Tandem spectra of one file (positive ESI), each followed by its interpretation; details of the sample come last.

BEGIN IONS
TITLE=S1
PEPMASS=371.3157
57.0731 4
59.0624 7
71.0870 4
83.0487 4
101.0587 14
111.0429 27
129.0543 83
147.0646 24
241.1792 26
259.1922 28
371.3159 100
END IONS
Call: Ion formula C22H43O4+; adduct and structure open. A better scan would help confirm this. Confidence 0.97. tR 3.4 min.
Assigned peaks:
83.0487 C5H7O+
129.0543 C6H9O3+
147.0646 C6H11O4+
241.1792 C14H25O3+
371.3159 precursor

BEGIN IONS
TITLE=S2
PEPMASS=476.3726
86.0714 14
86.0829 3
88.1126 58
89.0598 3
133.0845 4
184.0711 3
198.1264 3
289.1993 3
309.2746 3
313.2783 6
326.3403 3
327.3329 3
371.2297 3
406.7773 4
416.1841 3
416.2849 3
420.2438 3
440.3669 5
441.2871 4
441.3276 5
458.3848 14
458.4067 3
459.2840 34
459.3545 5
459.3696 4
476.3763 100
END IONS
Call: Best ion formula, uncertain: C29H50NO4+. The call may need more than this one scan. tR 3.6 min.

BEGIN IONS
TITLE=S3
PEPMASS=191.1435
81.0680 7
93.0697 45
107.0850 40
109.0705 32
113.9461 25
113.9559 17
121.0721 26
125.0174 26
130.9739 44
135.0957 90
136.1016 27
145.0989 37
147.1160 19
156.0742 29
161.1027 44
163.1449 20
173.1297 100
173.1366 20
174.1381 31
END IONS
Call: By mass alone: 107.0850 C8H11+, 93.0697 C7H9+. Formula: undetermined. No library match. tR 3.3 min.

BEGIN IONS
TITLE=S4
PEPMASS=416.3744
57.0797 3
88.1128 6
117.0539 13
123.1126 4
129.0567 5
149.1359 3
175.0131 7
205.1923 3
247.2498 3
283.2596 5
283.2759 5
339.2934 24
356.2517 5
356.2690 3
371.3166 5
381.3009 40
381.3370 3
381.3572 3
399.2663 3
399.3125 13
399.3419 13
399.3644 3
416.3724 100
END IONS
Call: Best ion formula, uncertain: C24H50NO4+. A better scan would help confirm this. tR 3.4 min.

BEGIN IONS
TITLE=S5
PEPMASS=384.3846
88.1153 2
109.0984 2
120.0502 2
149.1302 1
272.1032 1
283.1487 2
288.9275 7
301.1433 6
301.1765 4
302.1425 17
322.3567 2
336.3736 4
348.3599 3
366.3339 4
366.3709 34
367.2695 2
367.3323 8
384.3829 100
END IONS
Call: Best ion formula, uncertain: C24H50NO2+. tR 3.7 min.

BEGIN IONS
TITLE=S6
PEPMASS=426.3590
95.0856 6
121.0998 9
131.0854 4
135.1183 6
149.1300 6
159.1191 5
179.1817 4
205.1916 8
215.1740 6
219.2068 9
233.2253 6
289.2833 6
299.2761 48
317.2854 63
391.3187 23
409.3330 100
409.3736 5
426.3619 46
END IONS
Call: Precursor loses NH3 to 409.3330. By mass alone: 95.0856 C7H11+. Formula: undetermined. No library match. tR 3.5 min.

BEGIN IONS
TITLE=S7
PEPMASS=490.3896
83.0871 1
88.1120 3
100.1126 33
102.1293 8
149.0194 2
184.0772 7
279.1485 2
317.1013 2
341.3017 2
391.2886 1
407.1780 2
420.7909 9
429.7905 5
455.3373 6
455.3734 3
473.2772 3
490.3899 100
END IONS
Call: Best ion formula, uncertain: C30H52NO4+. tR 3.6 min.

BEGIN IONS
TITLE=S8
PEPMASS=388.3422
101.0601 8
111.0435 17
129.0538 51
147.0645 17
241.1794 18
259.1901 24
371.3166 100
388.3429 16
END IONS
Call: Likely Di(2-ethylhexyl) adipate, CCCCC(CC)COC(=O)CCCCC(=O)OCC(CC)CCCC (C22H42O4, [M+NH4]+). Likely class: Fatty Acyls. Confidence 0.85. tR 3.4 min.
Assigned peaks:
101.0601 C5H9O2+
111.0435 C6H7O2+
129.0538 C6H9O3+
147.0645 C6H11O4+
259.1901 C14H27O4+ (*OC(=O)CCCCC(=O)OCC(CC)CCCC)
371.3166 C22H43O4+ loss of NH3
388.3429 precursor
Candidates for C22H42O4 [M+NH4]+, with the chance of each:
85% Di(2-ethylhexyl) adipate, CCCCC(CC)COC(=O)CCCCC(=O)OCC(CC)CCCC
7% Dioctyl adipate, CCCCCCCCOC(=O)CCCCC(=O)OCCCCCCCC
8% not listed

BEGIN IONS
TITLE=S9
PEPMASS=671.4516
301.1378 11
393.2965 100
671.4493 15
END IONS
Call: Best ion formula, uncertain: C38H64NaO8+. Confidence 0.69. tR 3.4 min.
Assigned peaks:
393.2965 C22H42NaO4+
671.4493 precursor

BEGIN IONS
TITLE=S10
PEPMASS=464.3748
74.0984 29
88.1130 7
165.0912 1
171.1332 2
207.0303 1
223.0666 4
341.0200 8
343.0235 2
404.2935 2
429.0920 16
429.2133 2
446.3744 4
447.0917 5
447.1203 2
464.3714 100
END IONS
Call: Likely siloxane background ion. Confidence 0.95. tR 3.6 min.

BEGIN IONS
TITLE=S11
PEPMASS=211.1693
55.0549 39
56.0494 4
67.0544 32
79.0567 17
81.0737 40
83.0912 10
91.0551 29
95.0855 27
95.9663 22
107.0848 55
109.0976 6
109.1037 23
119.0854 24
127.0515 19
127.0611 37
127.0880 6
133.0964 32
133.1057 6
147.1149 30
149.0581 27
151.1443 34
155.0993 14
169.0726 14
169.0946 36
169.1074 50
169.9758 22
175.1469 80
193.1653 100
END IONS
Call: Precursor loses 2 H2O to 175.1469. By mass alone: 107.0848 C8H11+, 95.0855 C7H11+, 67.0544 C5H7+, 55.0549 C4H7+. Formula: undetermined. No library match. tR 3.3 min.

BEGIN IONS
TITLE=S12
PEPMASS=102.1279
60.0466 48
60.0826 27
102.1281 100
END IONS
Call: Best ion formula, uncertain: C6H16N+. tR 3.4 min.

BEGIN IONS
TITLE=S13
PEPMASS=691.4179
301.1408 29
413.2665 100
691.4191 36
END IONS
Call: Best ion formula, uncertain: C40H60NaO8+. Confidence 0.59. tR 3.4 min.
Assigned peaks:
301.1408 C16H22NaO4+
413.2665 C24H38NaO4+
691.4191 precursor

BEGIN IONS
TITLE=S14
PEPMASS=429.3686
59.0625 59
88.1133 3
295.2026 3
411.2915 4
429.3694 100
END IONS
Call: Best ion formula, uncertain: C24H49N2O4+. Another ion of the same compound would help confirm this. tR 3.4 min.

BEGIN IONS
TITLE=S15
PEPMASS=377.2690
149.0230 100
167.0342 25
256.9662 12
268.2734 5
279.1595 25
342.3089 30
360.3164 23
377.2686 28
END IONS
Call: Ion C23H37O4+, likely [M+H]+ of C23H36O4; structure open. Likely class: Benzene and substituted derivatives. Confidence 0.99. tR 3.7 min.
Assigned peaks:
149.0230 C8H5O3+
167.0342 C8H7O4+
279.1595 C16H23O4+ loss of C7H14
377.2686 precursor
Candidates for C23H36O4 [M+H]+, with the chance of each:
21% 2-O-heptan-2-yl 1-O-octyl benzene-1,2-dicarboxylate, CCCCCCCCOC(=O)c1ccccc1C(=O)OC(C)CCCCC
10% CCCCCCCCOC(=O)c1ccccc1C(=O)OC(C)CCC(C)C
5% CCCCCCCCOC(=O)c1ccccc1C(=O)OC(C(C)C)C(C)C
5% 2-pentadecoxycarbonylbenzoic acid, CCCCCCCCCCCCCCCOC(=O)c1ccccc1C(=O)O
59% not listed

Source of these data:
Organism or sample type: Homo sapiens
Dose: 200 µM oleate for 24 h
Medium: delipidated serum DMEM
Treatment: BSA-oleate
Strain: HuH-7_Lok
Genotype: GCKR knockdown (shRNA)
Material: HuH-7_Lok liver cell line cells
Project: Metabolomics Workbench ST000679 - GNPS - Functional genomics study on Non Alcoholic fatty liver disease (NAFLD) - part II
